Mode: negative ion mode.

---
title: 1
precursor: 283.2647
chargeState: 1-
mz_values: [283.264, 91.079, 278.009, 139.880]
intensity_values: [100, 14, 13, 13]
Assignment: Tentative composition C18H35O2-. tR 21.1 min. Energy setting: 35.

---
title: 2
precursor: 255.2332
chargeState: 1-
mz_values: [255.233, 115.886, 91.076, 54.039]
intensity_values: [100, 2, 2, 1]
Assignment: Tentative composition C16H31O2-. tR 21.2 min. Energy setting: 35.

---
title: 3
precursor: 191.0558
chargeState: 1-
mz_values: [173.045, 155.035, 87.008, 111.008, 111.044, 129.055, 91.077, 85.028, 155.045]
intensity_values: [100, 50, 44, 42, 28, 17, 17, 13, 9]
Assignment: Tentative composition C7H11O6-. tR 21.2 min. Energy setting: 35.
Annotated peaks: 85.028 = C4H5O2- loss of C3H6O4 | 87.008 = C3H3O3- loss of C4H8O3 | 91.077 = C4H11O2- loss of C3O4 | 111.008 = C5H3O3- loss of C2H8O3 | 111.044 = C6H7O2- loss of CH4O4 | 129.055 = C6H9O3- loss of CH2O3 | 155.035 = C7H7O4- loss of 2 H2O | 173.045 = C7H9O5- loss of H2O

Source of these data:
Sample origin: Mus musculus
Acquired on: Thermo Q Exactive Orbitrap
Treatment: IL-2 and IL-15 stimulation
Material: primary NK cells from spleen
Project: Primary human and mouse NK cell metabolomics
Accession: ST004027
